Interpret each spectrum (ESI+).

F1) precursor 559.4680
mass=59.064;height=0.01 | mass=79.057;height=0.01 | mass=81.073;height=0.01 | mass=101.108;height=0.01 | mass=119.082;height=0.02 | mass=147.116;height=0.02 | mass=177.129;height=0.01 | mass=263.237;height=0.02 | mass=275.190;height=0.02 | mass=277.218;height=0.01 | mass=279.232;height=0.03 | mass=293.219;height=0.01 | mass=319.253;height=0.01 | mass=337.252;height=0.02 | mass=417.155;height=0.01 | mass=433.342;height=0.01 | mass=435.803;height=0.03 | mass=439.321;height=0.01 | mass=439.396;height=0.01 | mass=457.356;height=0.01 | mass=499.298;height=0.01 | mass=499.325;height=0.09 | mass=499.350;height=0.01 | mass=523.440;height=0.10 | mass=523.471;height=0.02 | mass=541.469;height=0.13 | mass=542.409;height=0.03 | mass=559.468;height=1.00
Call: Low-mass fragments fit 147.116 C11H15+, 101.108 C5H13N2+. Formula: undetermined. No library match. RT = 212 s

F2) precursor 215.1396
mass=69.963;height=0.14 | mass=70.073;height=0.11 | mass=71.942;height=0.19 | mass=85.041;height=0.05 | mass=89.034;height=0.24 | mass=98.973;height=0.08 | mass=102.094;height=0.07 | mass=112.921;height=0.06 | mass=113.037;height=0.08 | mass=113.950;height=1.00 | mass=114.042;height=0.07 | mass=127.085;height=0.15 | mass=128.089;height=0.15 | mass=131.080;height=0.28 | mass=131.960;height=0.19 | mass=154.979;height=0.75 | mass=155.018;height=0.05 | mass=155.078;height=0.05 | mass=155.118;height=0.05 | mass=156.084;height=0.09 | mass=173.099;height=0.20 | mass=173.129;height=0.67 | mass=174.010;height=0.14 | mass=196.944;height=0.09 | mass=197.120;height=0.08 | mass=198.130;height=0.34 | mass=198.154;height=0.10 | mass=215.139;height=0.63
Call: Tentative composition C10H19N2O3+. This ion alone may not settle the call. Some main peaks are unassigned, so the spectrum may be mixed. RT = 216 s

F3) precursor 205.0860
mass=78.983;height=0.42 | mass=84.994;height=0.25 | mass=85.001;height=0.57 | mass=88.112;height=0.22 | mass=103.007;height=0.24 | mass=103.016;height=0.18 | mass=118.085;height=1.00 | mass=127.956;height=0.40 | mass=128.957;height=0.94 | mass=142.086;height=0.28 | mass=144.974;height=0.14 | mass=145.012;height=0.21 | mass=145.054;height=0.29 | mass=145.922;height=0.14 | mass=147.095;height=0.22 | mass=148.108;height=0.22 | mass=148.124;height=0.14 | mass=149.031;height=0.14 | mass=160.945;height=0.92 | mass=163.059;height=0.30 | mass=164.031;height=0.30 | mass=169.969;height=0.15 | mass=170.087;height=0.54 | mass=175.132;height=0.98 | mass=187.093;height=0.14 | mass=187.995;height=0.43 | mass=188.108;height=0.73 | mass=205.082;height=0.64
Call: Low-mass fragments fit 88.112 C5H14N+. Formula: undetermined. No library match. RT = 224 s

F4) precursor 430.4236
mass=59.066;height=0.04 | mass=88.114;height=0.30 | mass=97.099;height=0.04 | mass=100.112;height=0.08 C6H14N+ | mass=102.129;height=0.16 C6H16N+ | mass=109.103;height=0.04 | mass=153.127;height=0.04 C10H17O+ | mass=163.149;height=0.06 C12H19+ | mass=165.092;height=0.06 | mass=167.143;height=0.05 C11H19O+ | mass=225.222;height=0.07 C15H29O+ | mass=227.194;height=0.06 | mass=261.263;height=0.05 | mass=281.248;height=0.16 | mass=297.280;height=0.09 | mass=299.255;height=0.06 | mass=311.289;height=0.06 | mass=331.262;height=0.04 | mass=359.364;height=0.07 | mass=363.317;height=0.04 | mass=377.379;height=0.26 C26H49O+ (loss of 2 H2O + NH3) | mass=381.336;height=0.10 | mass=395.324;height=0.09 | mass=395.386;height=1.00 C26H51O2+ (loss of H2O + NH3) | mass=413.226;height=0.05 | mass=413.312;height=0.08 | mass=413.361;height=0.40 | mass=430.420;height=0.11
Call: Tentative composition C26H56NO3+. Confidence 0.55. RT = 225 s

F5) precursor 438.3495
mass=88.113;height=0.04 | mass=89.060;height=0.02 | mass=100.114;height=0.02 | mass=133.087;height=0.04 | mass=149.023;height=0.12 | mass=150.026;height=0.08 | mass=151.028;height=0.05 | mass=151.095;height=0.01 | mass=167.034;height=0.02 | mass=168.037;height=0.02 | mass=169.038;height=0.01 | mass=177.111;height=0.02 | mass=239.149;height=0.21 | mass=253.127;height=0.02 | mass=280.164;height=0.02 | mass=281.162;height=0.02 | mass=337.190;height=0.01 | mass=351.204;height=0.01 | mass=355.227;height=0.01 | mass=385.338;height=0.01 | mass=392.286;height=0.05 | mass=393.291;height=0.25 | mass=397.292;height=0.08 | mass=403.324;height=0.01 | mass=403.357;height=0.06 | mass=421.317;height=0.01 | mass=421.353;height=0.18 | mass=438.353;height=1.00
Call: Low-mass fragments fit 133.087 C6H13O3+, 89.060 C4H9O2+, 88.113 C5H14N+. Formula: undetermined. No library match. RT = 235 s

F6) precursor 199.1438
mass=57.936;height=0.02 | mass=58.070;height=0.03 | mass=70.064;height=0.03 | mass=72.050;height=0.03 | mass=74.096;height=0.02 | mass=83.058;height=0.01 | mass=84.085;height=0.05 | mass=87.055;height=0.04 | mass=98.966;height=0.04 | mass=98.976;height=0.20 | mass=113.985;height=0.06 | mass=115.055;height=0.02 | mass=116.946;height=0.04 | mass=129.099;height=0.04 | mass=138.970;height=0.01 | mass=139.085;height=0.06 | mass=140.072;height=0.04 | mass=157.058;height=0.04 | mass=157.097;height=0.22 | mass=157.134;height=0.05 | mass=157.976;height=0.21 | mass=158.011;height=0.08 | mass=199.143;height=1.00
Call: Mass differences fit C2H2O to 157.134, C3H6 to 157.097, C3H9N to 140.072. Low-mass fragments fit 157.134 C8H17N2O+, 140.072 C7H10NO2+, 87.055 C3H7N2O+, 74.096 C4H12N+. Formula: undetermined. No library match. RT = 237 s

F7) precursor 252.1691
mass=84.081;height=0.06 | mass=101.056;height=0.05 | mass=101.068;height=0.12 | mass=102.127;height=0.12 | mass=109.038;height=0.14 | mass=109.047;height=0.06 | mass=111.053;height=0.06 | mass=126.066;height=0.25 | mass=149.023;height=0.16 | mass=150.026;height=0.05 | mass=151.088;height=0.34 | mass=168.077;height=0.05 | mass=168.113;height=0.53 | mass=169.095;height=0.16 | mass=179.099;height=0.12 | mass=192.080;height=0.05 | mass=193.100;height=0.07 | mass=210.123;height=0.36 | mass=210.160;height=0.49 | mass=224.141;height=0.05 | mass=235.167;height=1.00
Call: Mass differences fit C2H2O to 210.160, C3H6 to 210.123. Low-mass fragments fit 126.066 C5H8N3O+, 102.127 C6H16N+, 84.081 C5H10N+. Tentative formulas, best first: C13H22N3O2+ (60% of fragment height). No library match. RT = 238 s

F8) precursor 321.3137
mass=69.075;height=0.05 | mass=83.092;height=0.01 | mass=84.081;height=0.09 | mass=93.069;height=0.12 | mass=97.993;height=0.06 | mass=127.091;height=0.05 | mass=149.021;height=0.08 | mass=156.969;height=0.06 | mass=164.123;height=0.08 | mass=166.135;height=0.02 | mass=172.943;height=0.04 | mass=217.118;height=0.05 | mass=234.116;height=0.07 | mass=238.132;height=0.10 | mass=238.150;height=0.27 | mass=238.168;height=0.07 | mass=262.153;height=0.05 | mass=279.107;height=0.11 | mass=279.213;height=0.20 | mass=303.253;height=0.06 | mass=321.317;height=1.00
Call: Low-mass fragments fit 93.069 C7H9+, 84.081 C5H10N+. Formula: undetermined. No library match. RT = 270 s

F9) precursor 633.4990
mass=236.238;height=0.07 C16H30N+ | mass=280.270;height=0.04 | mass=474.443;height=0.06 | mass=474.468;height=0.29 C32H60NO+ (loss of C2H10NO5P) | mass=492.478;height=0.77 C32H62NO2+ (loss of C2H8NO4P) | mass=572.446;height=0.09 C32H63NO5P+ (loss of C2H7NO) | mass=615.484;height=0.12 C34H68N2O5P+ (loss of H2O) | mass=633.496;height=1.00 precursor
Call: Likely the lipid PE-Cer 32:1;O2 (C34H69N2O6P, [M+H]+). Confidence 0.79. RT = 310 s

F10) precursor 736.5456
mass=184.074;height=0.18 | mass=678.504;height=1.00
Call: Tentative formulas, best first: C39H79NO9P+ (93% of fragment height). Top candidate: [M+H]+ of C39H78NO9P. If C39H79NO9P+: fragments: 678.504 C36H73NO8P+, 184.074 C5H15NO4P+. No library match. RT = 310 s

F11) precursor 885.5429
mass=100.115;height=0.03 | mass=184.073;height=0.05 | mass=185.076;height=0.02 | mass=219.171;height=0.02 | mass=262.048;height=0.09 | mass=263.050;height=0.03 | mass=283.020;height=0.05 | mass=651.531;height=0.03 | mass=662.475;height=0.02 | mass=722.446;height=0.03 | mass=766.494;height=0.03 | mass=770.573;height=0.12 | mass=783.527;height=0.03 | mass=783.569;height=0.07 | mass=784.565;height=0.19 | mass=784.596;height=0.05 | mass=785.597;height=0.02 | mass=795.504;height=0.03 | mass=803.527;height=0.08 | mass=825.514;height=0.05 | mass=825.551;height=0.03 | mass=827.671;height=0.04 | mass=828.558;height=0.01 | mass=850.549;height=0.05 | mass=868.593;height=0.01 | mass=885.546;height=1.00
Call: Tentative composition C45H83NaO13P+. RT = 359 s

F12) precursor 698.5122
mass=119.087;height=0.03 | mass=261.219;height=0.03 | mass=266.277;height=0.03 | mass=335.257;height=0.40 C21H35O3+ | mass=337.271;height=0.09 | mass=362.238;height=0.04 | mass=364.260;height=0.18 C18H39NO4P+ | mass=458.253;height=0.02 | mass=557.488;height=0.18 | mass=680.495;height=0.02 | mass=681.465;height=0.10 | mass=698.510;height=1.00 precursor
Call: Likely the lipid PE O-34:4 (C39H72NO7P, [M+H]+). This scan alone may not settle the call. Confidence 0.84. RT = 378 s

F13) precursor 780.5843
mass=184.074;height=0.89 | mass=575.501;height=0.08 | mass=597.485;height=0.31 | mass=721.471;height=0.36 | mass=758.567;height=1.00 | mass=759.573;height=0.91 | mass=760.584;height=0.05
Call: Tentative composition C43H84NNaO7P+. The call may need more than this one scan. RT = 381 s

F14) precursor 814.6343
mass=184.073;height=0.16 C5H15NO4P+ | mass=629.547;height=0.02 | mass=758.566;height=0.46 C42H81NO8P+ (loss of C4H8) | mass=814.624;height=1.00 precursor
Call: Tentative composition C46H89NO8P+. Confidence 0.65. RT = 398 s

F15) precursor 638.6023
mass=283.262;height=0.12 C18H35O2+ | mass=311.294;height=0.12 C20H39O2+ | mass=509.183;height=0.02 | mass=565.243;height=0.01 | mass=621.311;height=0.08 | mass=636.572;height=0.01 | mass=638.606;height=1.00 precursor
Call: Tentative composition C40H80NO4+. Confidence 0.62. RT = 419 s

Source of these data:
Organism: Homo sapiens
Study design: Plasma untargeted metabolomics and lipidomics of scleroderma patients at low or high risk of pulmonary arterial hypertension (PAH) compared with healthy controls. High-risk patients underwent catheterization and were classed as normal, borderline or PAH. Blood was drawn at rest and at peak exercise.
Run details: material: plasma; clinical group: scleroderma, low risk of PAH; method: reversed-phase LC-MS, positive mode, QTOF; treatment: rest
Project: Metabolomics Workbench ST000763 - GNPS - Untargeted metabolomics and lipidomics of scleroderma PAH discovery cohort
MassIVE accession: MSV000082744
